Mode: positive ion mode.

Scan(spectrum="S1", precursor_mz=478.3159, precursor_charge="1+", m_z=np.array([56.050,57.071,65.039,67.055,69.070,71.074,71.086,81.070,83.086,85.102,86.097,87.101,95.086,98.984,109.101,125.000,137.000,163.015,181.026,184.073,283.263,419.255]), rel_int=np.array([128,726,116,149,142,966,751,460,285,413,9999,147,636,329,106,2296,147,3516,748,1120,312,1511]), annotation=["","C4H9+","","","","","C5H11+","C6H9+","","C6H13+","C5H12N+","","C7H11+","","","","","","","C9H12O4+•","",""])
Assignment: Best ion formula, uncertain: C27H44NO6+. The call may need more than this one scan. Retention 235 s.

Scan(spectrum="S2", precursor_mz=102.0917, precursor_charge="1+", m_z=np.array([53.003,53.998,54.011,55.019,58.066,59.050,60.045,60.053,60.081,61.029,67.990,72.081,74.097,84.081,84.089,92.023,102.092]), rel_int=np.array([2986,161,196,410,1547,9999,2645,717,395,6437,413,684,3881,476,458,299,1520]), annotation=["","","","C3H3O+","C3H8N+","C3H7O+","C2H6NO+","","","","","C4H10N+","C4H12N+","C5H10N+","","","precursor"])
Assignment: Best ion formula, uncertain: C5H12NO+. Retention 236 s.

Scan(spectrum="S3", precursor_mz=478.3279, precursor_charge="1+", m_z=np.array([57.071,65.039,67.055,71.074,71.086,81.070,83.086,85.102,86.097,87.100,89.060,92.023,95.086,109.101,125.000,137.000,163.015,181.026,184.073,419.255,420.259,478.329]), rel_int=np.array([362,99,101,600,380,129,101,135,6796,103,121,126,320,112,1808,133,2164,337,840,1042,108,9999]), annotation=["C4H9+","","","","C5H11+","","","","C5H12N+","","","","C7H11+","","C2H6O4P+","","C5H8O4P+","C5H10O5P+","C5H15NO4P+","","","precursor"])
Assignment: Likely the lipid LPC 16:0 (C24H50NO7P, [M+H-H2O]+). Retention 236 s.

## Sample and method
Organism or sample type: Homo sapiens
Mass spectrometer: Q-Exactive MS
Study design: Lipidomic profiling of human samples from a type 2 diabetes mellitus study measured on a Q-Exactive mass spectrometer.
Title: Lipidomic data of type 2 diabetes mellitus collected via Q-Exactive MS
Tags: metabolomics
